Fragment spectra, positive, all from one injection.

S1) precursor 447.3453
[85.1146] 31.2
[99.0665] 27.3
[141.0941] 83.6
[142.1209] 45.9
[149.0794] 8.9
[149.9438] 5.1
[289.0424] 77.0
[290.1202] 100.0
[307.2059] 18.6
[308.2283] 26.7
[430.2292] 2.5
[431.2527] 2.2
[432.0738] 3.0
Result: Best ion formula, uncertain: C28H47O4+. A better scan would help confirm this. Some main peaks are unassigned, so the spectrum may be mixed. Retention time: 16.7 min.

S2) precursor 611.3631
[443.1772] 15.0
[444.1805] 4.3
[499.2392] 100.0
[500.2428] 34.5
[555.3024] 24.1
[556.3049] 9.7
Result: Best ion formula, uncertain: C40H52O3P+. Likely class: Benzene and substituted derivatives. Retention time: 16.3 min.
Possible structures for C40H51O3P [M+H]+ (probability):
- CC(C)(C)c1ccc(OP(Oc2ccc(-c3ccccc3)cc2)Oc2ccc(C(C)(C)C)cc2C(C)(C)C)c(C(C)(C)C)c1 (in silico) (0.10)
- other (0.90)
Peak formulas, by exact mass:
- 443.1772 = C28H28O3P+
- 499.2392 = C32H36O3P+
- 555.3024 = C36H44O3P+ (C4H8 lost)

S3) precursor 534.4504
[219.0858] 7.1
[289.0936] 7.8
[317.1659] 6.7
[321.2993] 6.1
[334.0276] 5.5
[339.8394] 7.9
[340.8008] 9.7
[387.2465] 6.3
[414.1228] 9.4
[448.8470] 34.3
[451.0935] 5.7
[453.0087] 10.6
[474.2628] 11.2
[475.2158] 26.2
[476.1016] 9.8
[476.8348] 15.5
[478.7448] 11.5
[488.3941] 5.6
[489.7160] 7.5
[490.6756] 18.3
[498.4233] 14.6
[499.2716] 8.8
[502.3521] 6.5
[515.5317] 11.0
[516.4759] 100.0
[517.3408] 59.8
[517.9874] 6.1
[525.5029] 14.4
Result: Best ion formula, uncertain: C33H60NO4+. A better scan would help confirm this. Some main peaks are unassigned, so the spectrum may be mixed. Retention time: 15.3 min.

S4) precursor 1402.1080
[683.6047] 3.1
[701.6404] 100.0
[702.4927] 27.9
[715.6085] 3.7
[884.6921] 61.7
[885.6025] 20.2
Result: Best ion formula, uncertain: C78H155N4O12P2+. Another ion of the same compound would help confirm this. Some main peaks are unassigned, so the spectrum may be mixed. Retention time: 16.1 min.

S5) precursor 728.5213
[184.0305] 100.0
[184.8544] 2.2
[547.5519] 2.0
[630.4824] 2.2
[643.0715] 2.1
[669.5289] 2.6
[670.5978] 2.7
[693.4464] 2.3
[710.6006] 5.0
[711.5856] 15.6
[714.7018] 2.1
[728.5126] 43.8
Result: C40H75NO8P+; most likely C40H74NO8P as [M+H]+. No structure assigned. Likely class: Glycerophospholipids. A better scan would help confirm this. Retention time: 15.5 min.

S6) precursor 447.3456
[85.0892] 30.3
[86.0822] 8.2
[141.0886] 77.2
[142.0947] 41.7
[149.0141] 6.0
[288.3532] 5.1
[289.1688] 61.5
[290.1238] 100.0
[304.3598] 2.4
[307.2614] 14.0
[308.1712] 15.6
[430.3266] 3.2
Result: Best ion formula, uncertain: C28H47O4+. A better scan would help confirm this. Some main peaks are unassigned, so the spectrum may be mixed. Retention time: 15.6 min.

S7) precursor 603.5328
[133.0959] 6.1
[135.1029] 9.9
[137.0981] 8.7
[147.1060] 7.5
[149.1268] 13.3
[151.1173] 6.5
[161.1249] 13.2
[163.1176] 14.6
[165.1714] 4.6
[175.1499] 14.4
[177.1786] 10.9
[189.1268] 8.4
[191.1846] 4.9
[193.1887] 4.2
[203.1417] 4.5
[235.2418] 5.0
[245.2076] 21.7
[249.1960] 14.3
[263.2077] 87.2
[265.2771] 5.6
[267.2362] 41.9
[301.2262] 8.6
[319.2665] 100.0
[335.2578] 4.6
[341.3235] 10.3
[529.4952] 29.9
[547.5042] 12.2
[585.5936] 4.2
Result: Composition C39H71O4+; not identified further. A better scan would help confirm this. Retention time: 17.1 min.

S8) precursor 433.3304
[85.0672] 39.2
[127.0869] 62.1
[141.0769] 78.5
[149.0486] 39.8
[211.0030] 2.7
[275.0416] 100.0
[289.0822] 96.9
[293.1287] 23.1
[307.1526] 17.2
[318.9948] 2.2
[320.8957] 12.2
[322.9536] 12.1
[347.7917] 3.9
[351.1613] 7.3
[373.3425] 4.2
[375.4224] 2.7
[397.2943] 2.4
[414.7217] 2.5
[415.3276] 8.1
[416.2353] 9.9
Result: Best ion formula, uncertain: C27H45O4+. A better scan would help confirm this. Some main peaks are unassigned, so the spectrum may be mixed. Retention time: 15.3 min.

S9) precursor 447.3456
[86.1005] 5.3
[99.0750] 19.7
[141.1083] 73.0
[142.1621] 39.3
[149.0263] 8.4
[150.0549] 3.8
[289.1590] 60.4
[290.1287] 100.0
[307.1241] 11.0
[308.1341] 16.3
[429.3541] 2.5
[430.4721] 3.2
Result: Best ion formula, uncertain: C28H47O4+. Some main peaks are unassigned, so the spectrum may be mixed. Retention time: 15.9 min.

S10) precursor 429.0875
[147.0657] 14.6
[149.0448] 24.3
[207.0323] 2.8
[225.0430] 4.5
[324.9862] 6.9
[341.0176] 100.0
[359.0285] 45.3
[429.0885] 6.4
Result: Likely siloxane background ion. Retention time: 16.2 min.

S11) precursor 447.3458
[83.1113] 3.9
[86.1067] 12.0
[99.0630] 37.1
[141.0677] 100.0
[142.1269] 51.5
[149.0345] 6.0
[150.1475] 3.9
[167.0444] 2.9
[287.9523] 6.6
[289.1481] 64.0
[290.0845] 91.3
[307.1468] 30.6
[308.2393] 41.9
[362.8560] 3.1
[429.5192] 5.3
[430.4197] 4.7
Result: Best ion formula, uncertain: C28H47O4+. A better scan would help confirm this. Some main peaks are unassigned, so the spectrum may be mixed. Retention time: 15.1 min.

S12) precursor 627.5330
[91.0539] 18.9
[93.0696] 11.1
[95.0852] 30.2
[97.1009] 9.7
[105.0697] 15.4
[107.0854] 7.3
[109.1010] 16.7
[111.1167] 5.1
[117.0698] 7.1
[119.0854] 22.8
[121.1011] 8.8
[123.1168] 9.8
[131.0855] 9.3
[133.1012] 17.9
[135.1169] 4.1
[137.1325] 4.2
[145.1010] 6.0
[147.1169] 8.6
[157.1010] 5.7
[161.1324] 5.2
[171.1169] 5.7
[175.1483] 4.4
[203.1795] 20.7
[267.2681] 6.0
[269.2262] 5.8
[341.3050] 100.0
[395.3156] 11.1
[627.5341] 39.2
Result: Best ion formula, uncertain: C41H71O4+. Retention time: 16.9 min.
Peak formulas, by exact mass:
- 91.0539 = C7H7+
- 93.0696 = C7H9+
- 95.0852 = C7H11+
- 97.1009 = C7H13+
- 105.0697 = C8H9+
- 107.0854 = C8H11+
- 109.1010 = C8H13+
- 111.1167 = C8H15+
- 117.0698 = C9H9+
- 119.0854 = C9H11+
- 121.1011 = C9H13+
- 123.1168 = C9H15+
- 131.0855 = C10H11+
- 133.1012 = C10H13+
- 135.1169 = C10H15+
- 137.1325 = C10H17+
- 145.1010 = C11H13+
- 147.1169 = C11H15+
- 157.1010 = C12H13+
- 161.1324 = C12H17+
- 171.1169 = C13H15+
- 175.1483 = C13H19+
- 203.1795 = C15H23+
- 267.2681 = C18H35O+
- 269.2262 = C20H29+
- 341.3050 = C21H41O3+
- 395.3156 = C24H43O4+
- 627.5341 = C41H71O4+ precursor

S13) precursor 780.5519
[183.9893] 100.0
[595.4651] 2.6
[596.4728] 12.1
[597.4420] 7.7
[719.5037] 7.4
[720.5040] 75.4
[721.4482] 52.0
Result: Best ion formula, uncertain: C44H79NO8P+. Retention time: 17.6 min.

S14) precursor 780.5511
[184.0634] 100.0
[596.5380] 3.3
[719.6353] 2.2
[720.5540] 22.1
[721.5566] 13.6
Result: Best ion formula, uncertain: C44H79NO8P+. Retention time: 16.9 min.

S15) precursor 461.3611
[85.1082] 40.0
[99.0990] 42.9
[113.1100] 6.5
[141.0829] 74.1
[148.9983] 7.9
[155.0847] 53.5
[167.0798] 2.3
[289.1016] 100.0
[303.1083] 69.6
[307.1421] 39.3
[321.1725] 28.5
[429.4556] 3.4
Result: Composition C29H49O4+; not identified further. A better scan would help confirm this. Some main peaks are unassigned, so the spectrum may be mixed. Retention time: 16.2 min.

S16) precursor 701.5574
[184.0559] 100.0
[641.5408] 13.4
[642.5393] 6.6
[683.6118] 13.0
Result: Composition C39H78N2O6P+; not identified further. A better scan would help confirm this. Some main peaks are unassigned, so the spectrum may be mixed. Retention time: 16.6 min.

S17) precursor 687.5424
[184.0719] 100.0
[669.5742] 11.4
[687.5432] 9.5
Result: Composition C38H76N2O6P+; not identified further. Retention time: 15.1 min.

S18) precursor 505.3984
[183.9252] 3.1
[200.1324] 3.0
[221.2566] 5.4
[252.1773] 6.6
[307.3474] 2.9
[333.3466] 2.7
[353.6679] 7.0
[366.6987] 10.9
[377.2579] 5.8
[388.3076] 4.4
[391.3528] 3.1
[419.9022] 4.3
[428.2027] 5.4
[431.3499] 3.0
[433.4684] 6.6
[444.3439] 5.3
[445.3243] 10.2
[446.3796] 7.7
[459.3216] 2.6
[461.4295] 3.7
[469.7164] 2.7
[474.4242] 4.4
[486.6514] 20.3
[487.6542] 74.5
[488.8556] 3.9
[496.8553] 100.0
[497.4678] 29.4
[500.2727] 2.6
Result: Likely siloxane background ion. A better scan would help confirm this. Retention time: 15.8 min.

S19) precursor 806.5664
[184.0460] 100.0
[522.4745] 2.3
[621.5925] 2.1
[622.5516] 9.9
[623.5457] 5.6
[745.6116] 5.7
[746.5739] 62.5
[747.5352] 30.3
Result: Best ion formula, uncertain: C46H81NO8P+. A better scan would help confirm this. Retention time: 17.5 min.

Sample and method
Species: Homo sapiens
Extract: modified Folch chloroform/methanol
Method: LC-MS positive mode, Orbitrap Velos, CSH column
Material: plasma
Data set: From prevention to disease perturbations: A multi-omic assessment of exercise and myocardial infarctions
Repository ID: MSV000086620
